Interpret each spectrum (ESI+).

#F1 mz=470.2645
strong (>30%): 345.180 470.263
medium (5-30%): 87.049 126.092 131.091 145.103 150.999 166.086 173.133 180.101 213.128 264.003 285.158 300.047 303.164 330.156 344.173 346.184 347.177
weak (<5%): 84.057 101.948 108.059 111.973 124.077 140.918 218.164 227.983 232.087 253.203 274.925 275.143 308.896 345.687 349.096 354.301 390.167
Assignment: Small ions: 173.133 C13H17+, 126.092 C7H12NO+. Formula: undetermined. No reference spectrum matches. It comes off at 254 s.

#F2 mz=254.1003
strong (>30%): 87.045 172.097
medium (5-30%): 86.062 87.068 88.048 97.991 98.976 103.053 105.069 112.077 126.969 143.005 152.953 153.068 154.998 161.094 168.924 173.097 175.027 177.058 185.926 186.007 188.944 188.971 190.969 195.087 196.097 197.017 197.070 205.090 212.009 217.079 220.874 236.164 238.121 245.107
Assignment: Likely formula C10H17NO5 ([M+Na]+, ion C10H17NNaO5+). This ion alone may not settle the call. It comes off at 188 s.
Fragment ions: 196.097: C10H14NO3+ (loss of H3NaO2); 172.097: C8H14NO3+ (loss of C2H3NaO2); 161.094: C9H14NaO+ (loss of CH3NO4); 105.069: C8H9+ (loss of C2H8NNaO5); 103.053: C8H7+ (loss of C2H10NNaO5); 87.045: C4H7O2+ (loss of C6H10NNaO3)

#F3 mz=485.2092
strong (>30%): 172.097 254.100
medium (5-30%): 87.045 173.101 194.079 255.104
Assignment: Best ion formula, uncertain: C20H34N2NaO10+. Class: Carboxylic acids and derivatives. It comes off at 187 s.
Fragment ions: 172.097: C8H14NO3+; 87.045: C4H7O2+

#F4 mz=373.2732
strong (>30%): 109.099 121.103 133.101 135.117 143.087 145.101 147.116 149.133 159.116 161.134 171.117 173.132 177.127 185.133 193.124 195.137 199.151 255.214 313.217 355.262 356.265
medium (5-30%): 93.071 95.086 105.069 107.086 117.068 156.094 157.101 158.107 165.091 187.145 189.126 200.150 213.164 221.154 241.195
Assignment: Tentatively Muricholic acid, CC(CCC(=O)O)C1CCC2C3C(O)C(O)C4CC(O)CCC4(C)C3CCC12C or a related isomer (C24H40O5, [M+H-2H2O]+). It comes off at 314 s.
Fragment ions: 355.262: C24H35O2+ (loss of H2O); 313.217: C21H29O2+ (loss of C3H8O); 241.195: C18H25+ (loss of C6H12O3); 221.154: C14H21O2+ (loss of C10H16O); 213.164: C16H21+ (loss of C8H16O3); 195.137: C12H19O2+ (loss of C12H18O); 189.126: C13H17O+ (loss of C11H20O2); 185.133: C14H17+ (loss of C10H20O3); 177.127: C12H17O+ (loss of C12H20O2); 173.132: C13H17+; 171.117: C13H15+; 165.091: C10H13O2+; 159.116: C12H15+; 157.101: C12H13+; 149.133: C11H17+; 147.116: C11H15+; 145.101: C11H13+; 135.117: C10H15+; 133.101: C10H13+; 117.068: C9H9+; 107.086: C8H11+; 105.069: C8H9+; 95.086: C7H11+
Chance of each structure: 1beta,3alpha,7alpha-Trihydroxy-5beta-cholan-24-oic Acid, CC(CCC(=O)O)C1CCC2C3C(O)CC4CC(O)CC(O)C4(C)C3CCC12C as [M+H-2H2O]+, p=0.09; 3beta,5alpha,6beta-Trihydroxycholan-24-oic Acid, CC(CCC(=O)O)C1CCC2C3CC(O)C4(O)CC(O)CCC4(C)C3CCC12C as [M+H-2H2O]+, p=0.09; CC(CCC(=O)O)C1CCC2C3C(O)CC4(O)CC(O)CCC4(C)C3CCC12C as [M+H-2H2O]+, p=0.08; Muricholic acid, CC(CCC(=O)O)C1CCC2C3C(O)C(O)C4CC(O)CCC4(C)C3CCC12C as [M+H-2H2O]+, p=0.06; 3beta,7beta-Dihydroxychol-5-en-24-oic Acid, CC(CCC(=O)O)C1CCC2C3C(O)C=C4CC(O)CCC4(C)C3CCC12C as [M+H-H2O]+, p=0.06; something else, p=0.62

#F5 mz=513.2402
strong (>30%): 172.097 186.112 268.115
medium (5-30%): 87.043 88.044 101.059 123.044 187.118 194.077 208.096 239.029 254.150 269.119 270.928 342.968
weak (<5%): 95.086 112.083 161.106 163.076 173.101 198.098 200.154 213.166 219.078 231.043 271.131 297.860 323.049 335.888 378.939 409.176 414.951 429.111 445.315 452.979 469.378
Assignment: Best ion formula, uncertain: C22H38N2NaO10+. It comes off at 221 s.
Fragment ions: 409.176: C14H30N2NaO10+ (loss of C8H8); 254.150: C15H21NNaO+; 208.096: C11H14NO3+; 198.098: C6H16NO6+; 194.077: C8H13NNaO3+; 186.112: C9H16NO3+; 172.097: C8H14NO3+; 163.076: C10H11O2+; 161.106: C10H13N2+; 123.044: C7H7O2+; 101.059: C5H9O2+; 95.086: C7H11+; 87.043: C4H7O2+

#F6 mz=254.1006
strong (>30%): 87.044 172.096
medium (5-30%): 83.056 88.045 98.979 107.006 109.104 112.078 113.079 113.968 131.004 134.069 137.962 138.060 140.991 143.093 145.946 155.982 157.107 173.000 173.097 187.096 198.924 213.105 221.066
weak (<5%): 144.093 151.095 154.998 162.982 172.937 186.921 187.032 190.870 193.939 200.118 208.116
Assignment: Likely formula C10H17NO5 ([M+Na]+, ion C10H17NNaO5+). This ion alone may not settle the call. It comes off at 187 s.
Fragment ions: 187.096: C9H15O4+ (loss of CH2NNaO); 172.096: C8H14NO3+ (loss of C2H3NaO2); 151.095: C6H15O4+ (loss of C4H2NNaO); 87.044: C4H7O2+ (loss of C6H10NNaO3)

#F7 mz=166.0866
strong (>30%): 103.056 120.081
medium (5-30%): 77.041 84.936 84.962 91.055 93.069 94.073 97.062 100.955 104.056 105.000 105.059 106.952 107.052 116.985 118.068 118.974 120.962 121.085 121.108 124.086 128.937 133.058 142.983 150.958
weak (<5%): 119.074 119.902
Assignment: Likely formula C9H11NO2 ([M+H]+, ion C9H12NO2+). It comes off at 47 s.

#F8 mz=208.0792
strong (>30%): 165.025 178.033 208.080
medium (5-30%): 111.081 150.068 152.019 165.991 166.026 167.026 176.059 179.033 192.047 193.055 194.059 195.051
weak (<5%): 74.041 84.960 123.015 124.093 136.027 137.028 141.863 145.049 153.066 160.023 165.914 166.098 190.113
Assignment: Likely formula C11H13NOS ([M+H]+, ion C11H14NOS+). A better scan would help confirm this. It comes off at 330 s.
Fragment ions: 208.080: precursor; 192.047: C10H10NOS+ (loss of CH4); 111.081: C7H11O+ (loss of C4H3NS)

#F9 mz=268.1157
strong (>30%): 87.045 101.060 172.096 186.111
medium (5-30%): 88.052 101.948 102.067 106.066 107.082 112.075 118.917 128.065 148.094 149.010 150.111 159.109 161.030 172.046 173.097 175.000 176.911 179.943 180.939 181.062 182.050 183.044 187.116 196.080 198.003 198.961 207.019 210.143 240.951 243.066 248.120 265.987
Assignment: Best ion formula, uncertain: C11H19NNaO5+. This ion alone may not settle the call. It comes off at 219 s.
Fragment ions: 186.111: C9H16NO3+ (loss of C2H3NaO2); 172.096: C8H14NO3+ (loss of C3H5NaO2); 150.111: C6H16NO3+ (loss of C5H3NaO2); 112.075: C6H10NO+ (loss of C5H9NaO4); 106.066: C7H8N+ (loss of C4H11NaO5); 101.060: C5H9O2+ (loss of C6H10NNaO3); 87.045: C4H7O2+ (loss of C7H12NNaO3)

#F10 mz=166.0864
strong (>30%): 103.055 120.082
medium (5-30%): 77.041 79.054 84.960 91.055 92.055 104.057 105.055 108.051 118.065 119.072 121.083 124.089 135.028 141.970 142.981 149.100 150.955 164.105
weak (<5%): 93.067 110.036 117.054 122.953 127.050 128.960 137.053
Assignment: Likely Phenylalanine, NC(Cc1ccccc1)C(=O)O (C9H11NO2, [M+H]+). Class: Carboxylic acids and derivatives. A better scan would help confirm this. It comes off at 60 s.
Fragment ions: 120.082: C8H10N+ phenylalanine immonium; 118.065: C8H8N+ (loss of CH4O2); 103.055: C8H7+ (loss of CH5NO2); 91.055: C7H7+ benzyl/tropylium; 79.054: C6H7+ (piece *c1ccccc1)
Chance of each structure for C9H11NO2 [M+H]+: Phenylalanine, NC(Cc1ccccc1)C(=O)O, p=0.85; something else, p=0.15

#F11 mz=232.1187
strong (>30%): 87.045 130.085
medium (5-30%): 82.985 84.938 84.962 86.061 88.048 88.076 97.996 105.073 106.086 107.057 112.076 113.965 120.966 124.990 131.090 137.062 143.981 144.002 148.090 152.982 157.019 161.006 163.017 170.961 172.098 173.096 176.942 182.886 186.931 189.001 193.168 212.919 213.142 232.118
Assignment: Best ion formula, uncertain: C10H18NO5+. It comes off at 186 s.
Fragment ions: 232.118: precursor; 130.085: C6H12NO2+ (loss of C4H6O3); 112.076: C6H10NO+ (loss of C4H8O4); 106.086: C4H12NO2+ (loss of C6H6O3); 88.076: C4H10NO+ (loss of C6H8O4); 87.045: C4H7O2+ (loss of C6H11NO3); 86.061: C4H8NO+ (loss of C6H10O4)
Chance of each structure for C10H17NO5 [M+H]+: 2-[acetyl(2-acetyloxyethyl)amino]ethyl acetate, CC(=O)OCCN(CCOC(C)=O)C(C)=O, p=0.40; something else, p=0.60

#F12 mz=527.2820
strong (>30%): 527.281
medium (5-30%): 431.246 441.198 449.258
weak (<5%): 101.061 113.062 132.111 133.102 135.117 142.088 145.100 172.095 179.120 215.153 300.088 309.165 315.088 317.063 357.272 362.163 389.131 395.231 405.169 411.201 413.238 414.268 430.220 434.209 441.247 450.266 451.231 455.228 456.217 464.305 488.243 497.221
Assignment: Small ions: 135.117 C10H15+, 133.102 C10H13+. Formula: undetermined. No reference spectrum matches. It comes off at 336 s.

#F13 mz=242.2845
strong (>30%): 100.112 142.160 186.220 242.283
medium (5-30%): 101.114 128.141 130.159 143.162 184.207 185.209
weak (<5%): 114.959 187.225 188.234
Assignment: Composition C16H36N+; not identified further. Class: Organonitrogen compounds. A better scan would help confirm this. It comes off at 304 s.
Fragment ions: 242.283: precursor; 186.220: C12H28N+ (loss of C4H8); 184.207: C12H26N+ (loss of C4H10); 142.160: C9H20N+ (loss of C7H16); 130.159: C8H20N+ (loss of C8H16); 100.112: C6H14N+ (loss of C10H22)

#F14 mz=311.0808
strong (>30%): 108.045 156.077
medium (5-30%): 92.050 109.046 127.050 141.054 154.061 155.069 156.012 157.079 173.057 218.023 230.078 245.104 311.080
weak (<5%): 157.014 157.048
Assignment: Likely Sulfadimethoxine, COc1cc(NS(=O)(=O)c2ccc(N)cc2)nc(OC)n1 (C12H14N4O4S, [M+H]+). Class: Benzene and substituted derivatives. It comes off at 259 s.
Fragment ions: 311.080: precursor; 245.104: C12H13N4O2+ (loss of H2O2S); 218.023: C6H8N3O4S+ (piece *S(=O)(=O)Nc1cc(OC)nc(OC)n1); 173.057: C6H9N2O4+ (loss of C6H6N2S); 156.077: C6H10N3O2+ (piece *Nc1cc(OC)nc(OC)n1); 156.012: C6H6NO2S+ (piece *S(=O)(=O)c1ccc(N)cc1); 154.061: C6H8N3O2+ (piece *Nc1cc(OC)nc(OC)n1); 141.054: C7H9O3+ (loss of C5H6N4OS); 127.050: C5H7N2O2+ (loss of C7H8N2O2S); 108.045: C6H6NO+; 92.050: C6H6N+ (piece *c1ccc(N)cc1)
Chance of each structure for C12H14N4O4S [M+H]+: Sulfadimethoxine, COc1cc(NS(=O)(=O)c2ccc(N)cc2)nc(OC)n1, p=0.77; sulphamoprine, COc1cc(OC)nc(NS(=O)(=O)c2ccc(N)cc2)n1, p=0.09; Sulfadoxine, COc1ncnc(NS(=O)(=O)c2ccc(N)cc2)c1OC, p=0.05; something else, p=0.09

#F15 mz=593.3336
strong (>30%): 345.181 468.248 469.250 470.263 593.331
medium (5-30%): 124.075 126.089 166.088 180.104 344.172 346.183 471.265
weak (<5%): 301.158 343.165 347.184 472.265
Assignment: Tentatively Urobilinogen, CCC1=C(C)C(Cc2[nH]c(Cc3[nH]c(CC4NC(=O)C(C)=C4CC)c(C)c3CCC(=O)O)c(CCC(=O)O)c2C)NC1=O (C33H44N4O6, [M+H]+). Class: Tetrapyrroles and derivatives. It comes off at 261 s.
Fragment ions: 593.331: precursor; 472.265: C27H38NO6+ (loss of C6H7N3); 471.265: C30H35N2O3+ (loss of C3H10N2O3); 470.263: C26H36N3O5+ (loss of C7H9NO); 468.248: C26H34N3O5+ (loss of C7H11NO); 343.165: C19H23N2O4+; 301.158: C22H21O+; 124.075: C7H10NO+
Chance of each structure for C33H44N4O6 [M+H]+: Urobilinogen, CCC1=C(C)C(Cc2[nH]c(Cc3[nH]c(CC4NC(=O)C(C)=C4CC)c(C)c3CCC(=O)O)c(CCC(=O)O)c2C)NC1=O, p=0.57; CCC=C(C)C(Cc1[nH]c(C=C2N=C(CC3NC(=O)C(C)=C3CC)C(C)=C2CCC(=O)O)c(CCC(=O)O)c1C)NC=O, p=0.04; CCC1=C(C)C(Cc2[nH]c(Cc3[nH]c(CC4NC(=O)C(CC)=C4C)c(C)c3CCC(=O)O)c(CCC(=O)O)c2C)NC1=O, p=0.04; something else, p=0.35

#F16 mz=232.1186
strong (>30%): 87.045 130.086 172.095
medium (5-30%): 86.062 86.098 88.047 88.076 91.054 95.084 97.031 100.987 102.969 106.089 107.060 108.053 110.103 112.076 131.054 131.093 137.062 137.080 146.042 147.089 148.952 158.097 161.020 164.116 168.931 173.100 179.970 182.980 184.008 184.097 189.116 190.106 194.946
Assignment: Best ion formula, uncertain: C10H18NO5+. It comes off at 188 s.
Fragment ions: 190.106: C8H16NO4+ (loss of C2H2O); 184.097: C9H14NO3+ (loss of CH4O2); 172.095: C8H14NO3+ (loss of C2H4O2); 137.080: C5H13O4+ (loss of C5H5NO); 130.086: C6H12NO2+ (loss of C4H6O3); 112.076: C6H10NO+ (loss of C4H8O4); 100.987: C3HO4+ (loss of C7H17NO); 95.084: C7H11+ (loss of C3H7NO5); 91.054: C7H7+ (loss of C3H11NO5); 88.076: C4H10NO+ (loss of C6H8O4); 87.045: C4H7O2+ (loss of C6H11NO3)
Chance of each structure for C10H17NO5 [M+H]+: 2-[acetyl(2-acetyloxyethyl)amino]ethyl acetate, CC(=O)OCCN(CCOC(C)=O)C(C)=O, p=0.40; something else, p=0.60

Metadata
The study covers: Homo sapiens, Rattus norvegicus
Instrument: maXis
Preparation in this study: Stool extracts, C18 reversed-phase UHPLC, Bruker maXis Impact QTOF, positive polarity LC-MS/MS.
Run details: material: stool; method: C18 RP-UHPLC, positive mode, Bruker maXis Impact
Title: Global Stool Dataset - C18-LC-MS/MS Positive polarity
